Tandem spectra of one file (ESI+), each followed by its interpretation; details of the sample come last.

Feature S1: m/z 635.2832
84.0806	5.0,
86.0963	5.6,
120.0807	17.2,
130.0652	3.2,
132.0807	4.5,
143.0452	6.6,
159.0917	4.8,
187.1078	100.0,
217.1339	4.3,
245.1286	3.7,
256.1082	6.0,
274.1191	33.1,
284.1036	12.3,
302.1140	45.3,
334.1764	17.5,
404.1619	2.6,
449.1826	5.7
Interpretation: Small ions: 143.0452 C5H7N2O3+, 120.0807 C8H10N+, 86.0963 C5H12N+, 84.0806 C5H10N+. No confident formula. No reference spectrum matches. It comes off at 5.2 min.

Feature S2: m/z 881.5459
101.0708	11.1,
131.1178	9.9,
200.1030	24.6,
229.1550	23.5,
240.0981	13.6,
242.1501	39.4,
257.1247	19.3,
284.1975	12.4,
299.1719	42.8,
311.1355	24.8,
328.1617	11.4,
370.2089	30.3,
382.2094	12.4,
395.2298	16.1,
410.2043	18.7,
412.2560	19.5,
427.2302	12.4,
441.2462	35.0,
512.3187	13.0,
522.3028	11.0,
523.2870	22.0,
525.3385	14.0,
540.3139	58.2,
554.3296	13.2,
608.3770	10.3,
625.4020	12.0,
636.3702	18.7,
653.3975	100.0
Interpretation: Small ions: 131.1178 C6H15N2O+, 101.0708 C4H9N2O+. No confident formula. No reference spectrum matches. It comes off at 5.2 min.

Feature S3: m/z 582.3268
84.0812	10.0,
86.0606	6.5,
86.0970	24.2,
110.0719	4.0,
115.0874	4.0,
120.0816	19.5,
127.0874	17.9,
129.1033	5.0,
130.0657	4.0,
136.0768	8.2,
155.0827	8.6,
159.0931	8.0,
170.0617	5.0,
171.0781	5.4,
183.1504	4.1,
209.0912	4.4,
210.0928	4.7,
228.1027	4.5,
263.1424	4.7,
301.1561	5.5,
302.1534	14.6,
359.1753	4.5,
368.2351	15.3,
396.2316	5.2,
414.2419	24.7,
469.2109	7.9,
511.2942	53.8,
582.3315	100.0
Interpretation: Small ions: 130.0657 C9H8N+, 86.0970 C5H12N+, 86.0606 C4H8NO+, 84.0812 C5H10N+. No confident formula. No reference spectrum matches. It comes off at 5.3 min.

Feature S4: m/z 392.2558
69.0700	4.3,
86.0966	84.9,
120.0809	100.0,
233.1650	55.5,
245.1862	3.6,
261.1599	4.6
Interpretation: Tentatively Phe-Leu-Ile, CCC(C)C(NC(=O)C(CC(C)C)NC(=O)C(N)Cc1ccccc1)C(=O)O or a related isomer (C21H33N3O4, [M+H]+). Likely class: Polypeptides. Confidence 0.52. It comes off at 5.3 min.
Peak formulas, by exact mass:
- 261.1599 = C15H21N2O2+ (loss of C6H13NO2)
- 233.1650 = C14H21N2O+ (loss of C7H13NO3)
- 120.0809 = C8H10N+
- 86.0966 = C5H12N+
- 69.0700 = C5H9+

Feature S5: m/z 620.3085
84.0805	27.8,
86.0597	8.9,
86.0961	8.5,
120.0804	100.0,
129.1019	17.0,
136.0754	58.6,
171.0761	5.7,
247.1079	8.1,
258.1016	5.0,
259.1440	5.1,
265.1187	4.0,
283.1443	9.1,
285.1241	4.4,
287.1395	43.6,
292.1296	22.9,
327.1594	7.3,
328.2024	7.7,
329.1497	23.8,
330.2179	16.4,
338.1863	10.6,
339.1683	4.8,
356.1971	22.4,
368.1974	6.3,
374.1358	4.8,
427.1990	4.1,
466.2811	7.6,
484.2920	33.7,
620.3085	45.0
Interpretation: C33H42N5O7+; most likely C33H41N5O7 as [M+H]+. No structure assigned. Confidence 0.77. It comes off at 5.3 min.
Peak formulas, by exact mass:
- 620.3085 = C33H42N5O7+ precursor
- 484.2920 = C26H38N5O4+ (loss of C7H4O3)
- 374.1358 = C18H20N3O6+
- 368.1974 = C21H26N3O3+
- 356.1971 = C20H26N3O3+
- 338.1863 = C20H24N3O2+
- 330.2179 = C19H28N3O2+
- 329.1497 = C18H21N2O4+
- 328.2024 = C19H26N3O2+
- 292.1296 = C14H18N3O4+
- 287.1395 = C16H19N2O3+
- 285.1241 = C16H17N2O3+
- 283.1443 = C17H19N2O2+
- 259.1440 = C15H19N2O2+
- 258.1016 = C17H12N3+
- 247.1079 = C13H15N2O3+
- 171.0761 = C7H11N2O3+
- 136.0754 = C8H10NO+
- 129.1019 = C6H13N2O+
- 120.0804 = C8H10N+
- 86.0961 = C5H12N+
- 86.0597 = C4H8NO+
- 84.0805 = C5H10N+

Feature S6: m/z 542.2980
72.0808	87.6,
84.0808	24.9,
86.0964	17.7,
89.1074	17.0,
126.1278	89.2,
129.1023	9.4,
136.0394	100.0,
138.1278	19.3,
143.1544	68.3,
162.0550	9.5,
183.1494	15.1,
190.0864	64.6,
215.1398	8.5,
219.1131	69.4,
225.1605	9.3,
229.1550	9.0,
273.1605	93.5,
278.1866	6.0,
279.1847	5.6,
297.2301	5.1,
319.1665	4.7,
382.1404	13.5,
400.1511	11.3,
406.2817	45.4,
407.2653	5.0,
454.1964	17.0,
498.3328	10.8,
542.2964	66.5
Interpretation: C28H40N5O6+; most likely C28H39N5O6 as [M+H]+. No structure assigned. Likely class: Benzene and substituted derivatives. Confidence 0.77. It comes off at 5.3 min.
Peak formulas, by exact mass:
- 542.2964 = C28H40N5O6+ precursor
- 454.1964 = C24H28N3O6+ (loss of C4H12N2)
- 407.2653 = C21H35N4O4+ (loss of C7H5NO2)
- 406.2817 = C21H36N5O3+ (loss of C7H4O3)
- 400.1511 = C20H22N3O6+ (loss of C8H18N2)
- 382.1404 = C20H20N3O5+ (loss of C8H20N2O)
- 319.1665 = C17H23N2O4+
- 279.1847 = C19H23N2+
- 278.1866 = C15H24N3O2+
- 273.1605 = C16H21N2O2+
- 229.1550 = C11H21N2O3+
- 225.1605 = C12H21N2O2+
- 219.1131 = C12H15N2O2+
- 215.1398 = C10H19N2O3+
- 190.0864 = C11H12NO2+
- 183.1494 = C10H19N2O+
- 162.0550 = C9H8NO2+
- 143.1544 = C8H19N2+
- 138.1278 = C9H16N+
- 136.0394 = C7H6NO2+
- 129.1023 = C6H13N2O+
- 126.1278 = C8H16N+
- 89.1074 = C4H13N2+
- 86.0964 = C5H12N+
- 84.0808 = C5H10N+
- 72.0808 = C4H10N+

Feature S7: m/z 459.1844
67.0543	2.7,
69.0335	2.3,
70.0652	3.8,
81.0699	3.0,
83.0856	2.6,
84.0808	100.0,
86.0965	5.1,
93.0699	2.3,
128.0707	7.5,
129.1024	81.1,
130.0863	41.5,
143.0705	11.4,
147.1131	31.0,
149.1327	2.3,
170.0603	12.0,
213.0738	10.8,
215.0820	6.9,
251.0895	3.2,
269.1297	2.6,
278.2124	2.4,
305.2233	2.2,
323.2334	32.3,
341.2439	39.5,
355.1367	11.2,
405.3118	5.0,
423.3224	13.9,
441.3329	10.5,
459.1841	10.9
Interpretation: Small ions: 147.1131 C6H15N2O2+, 143.0705 C7H11O3+, 130.0863 C6H12NO2+, 129.1024 C6H13N2O+, 128.0707 C6H10NO2+, 86.0965 C5H12N+, 84.0808 C5H10N+. No confident formula. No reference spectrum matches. It comes off at 5.3 min.

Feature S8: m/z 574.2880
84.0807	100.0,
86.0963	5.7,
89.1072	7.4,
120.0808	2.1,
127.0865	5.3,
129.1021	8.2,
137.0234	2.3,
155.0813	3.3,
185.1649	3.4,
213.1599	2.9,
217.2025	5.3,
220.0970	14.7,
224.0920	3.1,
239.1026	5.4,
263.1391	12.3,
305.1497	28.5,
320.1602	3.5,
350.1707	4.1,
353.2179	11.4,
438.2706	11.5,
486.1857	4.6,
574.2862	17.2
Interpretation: Best ion formula, uncertain: C28H40N5O8+. Confidence 0.51. It comes off at 5.3 min.
Peak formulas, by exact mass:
- 574.2862 = C28H40N5O8+ precursor
- 486.1857 = C24H28N3O8+ (loss of C4H12N2)
- 438.2706 = C21H36N5O5+ (loss of C7H4O3)
- 350.1707 = C17H24N3O5+
- 305.1497 = C16H21N2O4+
- 263.1391 = C14H19N2O3+
- 239.1026 = C11H15N2O4+
- 220.0970 = C12H14NO3+
- 217.2025 = C10H25N4O+
- 129.1021 = C6H13N2O+
- 127.0865 = C6H11N2O+
- 89.1072 = C4H13N2+
- 86.0963 = C5H12N+
- 84.0807 = C5H10N+

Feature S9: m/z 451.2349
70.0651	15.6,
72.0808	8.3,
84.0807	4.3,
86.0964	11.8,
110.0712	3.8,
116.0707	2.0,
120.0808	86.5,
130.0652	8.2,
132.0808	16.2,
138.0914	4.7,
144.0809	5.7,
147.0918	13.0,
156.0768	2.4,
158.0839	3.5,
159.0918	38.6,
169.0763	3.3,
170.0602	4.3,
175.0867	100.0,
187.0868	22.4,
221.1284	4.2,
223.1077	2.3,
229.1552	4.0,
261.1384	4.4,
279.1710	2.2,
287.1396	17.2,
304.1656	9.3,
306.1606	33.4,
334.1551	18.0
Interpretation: Tentatively CC(C)C(NC(=O)C(Cc1c[nH]c2ccccc12)NC(=O)C(N)Cc1ccccc1)C(=O)O or a related isomer (C25H30N4O4, [M+H]+). Confidence 0.53. It comes off at 5.3 min.
Peak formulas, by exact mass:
- 334.1551 = C20H20N3O2+ (loss of C5H11NO2)
- 306.1606 = C19H20N3O+ (loss of C6H11NO3)
- 304.1656 = C16H22N3O3+ (loss of C9H9NO)
- 287.1396 = C16H19N2O3+ (loss of C9H12N2O)
- 261.1384 = C18H17N2+ (loss of C7H14N2O4)
- 229.1552 = C11H21N2O3+
- 221.1284 = C12H17N2O2+
- 187.0868 = C11H11N2O+
- 175.0867 = C10H11N2O+
- 170.0602 = C11H8NO+
- 159.0918 = C10H11N2+
- 147.0918 = C9H11N2+
- 144.0809 = C10H10N+
- 138.0914 = C8H12NO+
- 132.0808 = C9H10N+
- 130.0652 = C9H8N+
- 120.0808 = C8H10N+
- 86.0964 = C5H12N+
- 84.0807 = C5H10N+
- 72.0808 = C4H10N+
- 70.0651 = C4H8N+
Chance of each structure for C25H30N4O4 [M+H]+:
- 0.53 CC(C)C(NC(=O)C(Cc1c[nH]c2ccccc12)NC(=O)C(N)Cc1ccccc1)C(=O)O
- 0.47 not listed

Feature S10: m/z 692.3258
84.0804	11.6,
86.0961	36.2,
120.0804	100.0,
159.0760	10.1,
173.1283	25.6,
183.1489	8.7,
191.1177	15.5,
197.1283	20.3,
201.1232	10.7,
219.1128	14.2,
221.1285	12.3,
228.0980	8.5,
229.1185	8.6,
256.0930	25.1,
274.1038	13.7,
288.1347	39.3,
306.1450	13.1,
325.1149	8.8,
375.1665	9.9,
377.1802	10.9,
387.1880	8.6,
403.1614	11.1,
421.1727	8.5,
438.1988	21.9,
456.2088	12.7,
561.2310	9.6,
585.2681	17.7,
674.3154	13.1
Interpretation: Mass differences fit H2O to 674.3154. Small ions: 159.0760 C6H11N2O3+, 120.0804 C8H10N+, 86.0961 C5H12N+, 84.0804 C5H10N+. Ranked ion formulas (unconfirmed): C31H46N7O11+ 0.13. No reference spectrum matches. It comes off at 5.3 min.

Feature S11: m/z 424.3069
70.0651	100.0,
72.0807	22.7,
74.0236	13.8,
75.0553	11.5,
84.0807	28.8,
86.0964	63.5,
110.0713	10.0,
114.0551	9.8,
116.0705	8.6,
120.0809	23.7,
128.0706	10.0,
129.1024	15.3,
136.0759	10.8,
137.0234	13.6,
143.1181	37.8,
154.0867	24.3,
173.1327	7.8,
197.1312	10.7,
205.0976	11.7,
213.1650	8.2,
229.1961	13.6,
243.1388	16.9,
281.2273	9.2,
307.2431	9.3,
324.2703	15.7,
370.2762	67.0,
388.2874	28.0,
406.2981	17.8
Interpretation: Best ion formula, uncertain: C24H42NO5+. Confidence 0.80. It comes off at 5.3 min.
Peak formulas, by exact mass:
- 307.2431 = C23H31+ (loss of CH11NO5)
- 281.2273 = C21H29+ (loss of C3H13NO5)
- 229.1961 = C17H25+ (loss of C7H17NO5)
- 173.1327 = C13H17+
- 154.0867 = C8H12NO2+
- 137.0234 = C7H5O3+
- 136.0759 = C8H10NO+
- 128.0706 = C6H10NO2+
- 120.0809 = C8H10N+
- 116.0705 = C5H10NO2+
- 114.0551 = C5H8NO2+
- 86.0964 = C5H12N+
- 84.0807 = C5H10N+
- 74.0236 = C2H4NO2+
- 72.0807 = C4H10N+
- 70.0651 = C4H8N+

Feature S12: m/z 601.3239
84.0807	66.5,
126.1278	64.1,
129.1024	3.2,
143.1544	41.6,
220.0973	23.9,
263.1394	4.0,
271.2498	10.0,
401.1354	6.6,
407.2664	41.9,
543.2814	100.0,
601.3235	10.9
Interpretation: Small ions: 143.1544 C8H19N2+, 126.1278 C8H16N+, 84.0807 C5H10N+. Ranked ion formulas (unconfirmed): C31H45N4O8+ 0.16. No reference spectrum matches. It comes off at 5.3 min.

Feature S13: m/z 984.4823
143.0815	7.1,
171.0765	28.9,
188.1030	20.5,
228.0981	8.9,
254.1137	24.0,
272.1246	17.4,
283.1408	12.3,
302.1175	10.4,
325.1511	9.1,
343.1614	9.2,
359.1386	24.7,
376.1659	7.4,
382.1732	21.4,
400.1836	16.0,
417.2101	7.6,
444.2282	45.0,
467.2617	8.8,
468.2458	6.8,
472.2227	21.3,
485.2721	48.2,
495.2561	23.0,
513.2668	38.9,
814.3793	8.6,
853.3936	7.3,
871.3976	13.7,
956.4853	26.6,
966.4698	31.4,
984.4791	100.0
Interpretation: Mass differences fit H2O to 966.4698, CO to 956.4853. Small ions: 171.0765 C7H11N2O3+, 143.0815 C6H11N2O2+. No confident formula. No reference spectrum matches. It comes off at 5.3 min.

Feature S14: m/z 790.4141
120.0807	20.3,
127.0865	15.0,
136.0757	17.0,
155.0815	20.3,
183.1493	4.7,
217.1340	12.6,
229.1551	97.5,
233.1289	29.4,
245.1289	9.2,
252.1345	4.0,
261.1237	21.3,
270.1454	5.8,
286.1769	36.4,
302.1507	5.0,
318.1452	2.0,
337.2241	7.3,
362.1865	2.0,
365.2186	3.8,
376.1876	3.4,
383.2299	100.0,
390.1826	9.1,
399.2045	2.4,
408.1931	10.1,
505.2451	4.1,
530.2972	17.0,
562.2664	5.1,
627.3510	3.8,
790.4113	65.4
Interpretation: Likely CCC(C)C(NC(=O)C1CCCN1C(=O)CNC(=O)C1CCCN1C(=O)C(Cc1ccccc1)NC(=O)C1CCCN1C(=O)C(N)Cc1ccc(O)cc1)C(=O)O or a close isomer (C41H55N7O9, [M+H]+). Confidence 0.72. It comes off at 5.3 min.
Peak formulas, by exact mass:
- 790.4113 = C41H56N7O9+ precursor
- 562.2664 = C30H36N5O6+
- 530.2972 = C27H40N5O6+
- 383.2299 = C18H31N4O5+
- 337.2241 = C17H29N4O3+
- 302.1507 = C16H20N3O3+
- 261.1237 = C14H17N2O3+
- 252.1345 = C12H18N3O3+
- 245.1289 = C14H17N2O2+
- 233.1289 = C13H17N2O2+
- 229.1551 = C11H21N2O3+
- 217.1340 = C13H17N2O+
- 183.1493 = C10H19N2O+
- 155.0815 = C7H11N2O2+
- 136.0757 = C8H10NO+
- 127.0865 = C6H11N2O+
- 120.0807 = C8H10N+
Chance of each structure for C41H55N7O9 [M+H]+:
- 0.72 CCC(C)C(NC(=O)C1CCCN1C(=O)CNC(=O)C1CCCN1C(=O)C(Cc1ccccc1)NC(=O)C1CCCN1C(=O)C(N)Cc1ccc(O)cc1)C(=O)O
- 0.28 not listed

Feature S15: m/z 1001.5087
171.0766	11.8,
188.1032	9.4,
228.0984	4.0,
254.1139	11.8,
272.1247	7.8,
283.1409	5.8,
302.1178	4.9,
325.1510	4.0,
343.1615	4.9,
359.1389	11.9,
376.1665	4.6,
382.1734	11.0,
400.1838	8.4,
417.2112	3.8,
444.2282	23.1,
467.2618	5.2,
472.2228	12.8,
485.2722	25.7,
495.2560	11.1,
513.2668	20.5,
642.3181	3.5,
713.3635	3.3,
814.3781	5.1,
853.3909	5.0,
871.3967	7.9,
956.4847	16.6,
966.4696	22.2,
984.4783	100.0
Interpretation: Mass differences fit NH3 to 984.4783, H2O + NH3 to 966.4696, CH3NO to 956.4847. Small ions: 171.0766 C7H11N2O3+. No confident formula. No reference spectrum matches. It comes off at 5.3 min.

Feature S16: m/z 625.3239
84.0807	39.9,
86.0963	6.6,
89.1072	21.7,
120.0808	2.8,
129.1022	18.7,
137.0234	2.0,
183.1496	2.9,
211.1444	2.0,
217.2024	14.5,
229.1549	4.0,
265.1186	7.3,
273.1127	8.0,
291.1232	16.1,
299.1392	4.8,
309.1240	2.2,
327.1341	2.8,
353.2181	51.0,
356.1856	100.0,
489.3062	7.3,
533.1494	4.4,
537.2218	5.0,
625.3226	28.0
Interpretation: Small ions: 129.1022 C6H13N2O+, 89.1072 C4H13N2+, 86.0963 C5H12N+, 84.0807 C5H10N+. No confident formula. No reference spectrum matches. It comes off at 5.3 min.

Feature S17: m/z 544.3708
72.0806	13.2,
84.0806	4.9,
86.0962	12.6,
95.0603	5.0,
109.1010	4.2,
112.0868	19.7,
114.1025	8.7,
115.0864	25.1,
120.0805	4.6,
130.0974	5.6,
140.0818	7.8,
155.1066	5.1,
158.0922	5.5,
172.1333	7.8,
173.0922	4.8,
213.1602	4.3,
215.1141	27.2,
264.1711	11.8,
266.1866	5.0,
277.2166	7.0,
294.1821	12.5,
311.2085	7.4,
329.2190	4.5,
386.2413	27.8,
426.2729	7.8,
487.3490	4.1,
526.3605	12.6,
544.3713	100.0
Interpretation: Best ion formula, uncertain: C26H50N5O7+. This ion alone may not settle the call. Confidence 0.58. It comes off at 5.4 min.
Peak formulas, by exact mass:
- 544.3713 = C26H50N5O7+ precursor
- 526.3605 = C26H48N5O6+ (loss of H2O)
- 487.3490 = C24H47N4O6+ (loss of C2H3NO)
- 329.2190 = C15H29N4O4+
- 311.2085 = C15H27N4O3+
- 294.1821 = C15H24N3O3+
- 277.2166 = C18H29O2+
- 266.1866 = C14H24N3O2+
- 264.1711 = C14H22N3O2+
- 215.1141 = C8H15N4O3+
- 213.1602 = C11H21N2O2+
- 173.0922 = C7H13N2O3+
- 172.1333 = C9H18NO2+
- 158.0922 = C6H12N3O2+
- 155.1066 = C9H15O2+
- 140.0818 = C6H10N3O+
- 130.0974 = C5H12N3O+
- 120.0805 = C8H10N+
- 115.0864 = C5H11N2O+
- 114.1025 = C5H12N3+
- 112.0868 = C5H10N3+
- 109.1010 = C8H13+
- 95.0603 = C5H7N2+
- 86.0962 = C5H12N+
- 84.0806 = C5H10N+
- 72.0806 = C4H10N+

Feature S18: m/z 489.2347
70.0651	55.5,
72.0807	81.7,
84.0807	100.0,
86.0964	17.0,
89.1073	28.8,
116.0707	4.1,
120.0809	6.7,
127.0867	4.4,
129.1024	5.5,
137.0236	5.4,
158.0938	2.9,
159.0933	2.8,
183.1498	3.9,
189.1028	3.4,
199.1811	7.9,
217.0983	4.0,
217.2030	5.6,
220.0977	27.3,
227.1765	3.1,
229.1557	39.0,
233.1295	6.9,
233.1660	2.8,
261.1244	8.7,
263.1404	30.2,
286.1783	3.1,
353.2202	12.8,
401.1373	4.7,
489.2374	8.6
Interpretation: [M+H]+ of C24H32N4O7; best candidate, uncertain: Cepaciachelin, NCCCCNC(=O)C(CCCCNC(=O)c1cccc(O)c1O)NC(=O)c1cccc(O)c1O. Likely class: Benzene and substituted derivatives. Confidence 0.69. It comes off at 5.4 min.
Peak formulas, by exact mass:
- 489.2374 = C24H33N4O7+ precursor
- 261.1244 = C14H17N2O3+
- 233.1295 = C13H17N2O2+
- 229.1557 = C11H21N2O3+
- 220.0977 = C12H14NO3+
- 217.2030 = C10H25N4O+
- 199.1811 = C11H23N2O+
- 137.0236 = C7H5O3+
- 129.1024 = C6H13N2O+
- 127.0867 = C6H11N2O+
- 120.0809 = C8H10N+
- 116.0707 = C5H10NO2+
- 89.1073 = C4H13N2+
- 86.0964 = C5H12N+
- 84.0807 = C5H10N+
- 72.0807 = C4H10N+
- 70.0651 = C4H8N+
Chance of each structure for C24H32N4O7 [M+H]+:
- 0.69 Cepaciachelin, NCCCCNC(=O)C(CCCCNC(=O)c1cccc(O)c1O)NC(=O)c1cccc(O)c1O
- 0.31 not listed

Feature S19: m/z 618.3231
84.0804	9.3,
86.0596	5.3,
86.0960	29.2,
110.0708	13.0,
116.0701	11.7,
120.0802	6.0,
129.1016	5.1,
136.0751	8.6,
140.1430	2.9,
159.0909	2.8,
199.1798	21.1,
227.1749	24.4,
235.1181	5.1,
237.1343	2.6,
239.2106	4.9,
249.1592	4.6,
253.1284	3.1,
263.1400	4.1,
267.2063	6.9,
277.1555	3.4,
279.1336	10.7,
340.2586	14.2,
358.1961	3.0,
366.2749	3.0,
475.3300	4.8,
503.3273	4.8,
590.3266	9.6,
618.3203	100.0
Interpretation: Mass differences fit CO to 590.3266. Ranked ion formulas (unconfirmed): C33H41FN7O4+ 0.88. If right, neutral C33H40FN7O4, [M+H]+. Under C33H41FN7O4+: assigned ions: 590.3266 C32H41FN7O3+, 358.1961 C25H25FN+, 279.1336 C14H19N2O4+, 267.2063 C15H27N2O2+, 249.1592 C14H21N2O2+, 237.1343 C11H17N4O2+, 227.1749 C12H23N2O2+, 199.1798 C11H23N2O+, 159.0909 C10H11N2+, 140.1430 C9H18N+, 129.1016 C6H13N2O+, 120.0802 C8H10N+, 116.0701 C5H10NO2+, 110.0708 C5H8N3+, 86.0960 C5H12N+, 86.0596 C4H8NO+, 84.0804 C5H10N+. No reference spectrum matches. It comes off at 5.4 min.

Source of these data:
Organism or sample type: Burkholderia
Instrument: Orbitrap ID-X
Preparation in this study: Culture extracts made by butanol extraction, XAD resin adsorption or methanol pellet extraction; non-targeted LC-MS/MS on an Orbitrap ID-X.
Extract: butanol
Method: Orbitrap ID-X LC-MS/MS
Medium: 2S4G
Project: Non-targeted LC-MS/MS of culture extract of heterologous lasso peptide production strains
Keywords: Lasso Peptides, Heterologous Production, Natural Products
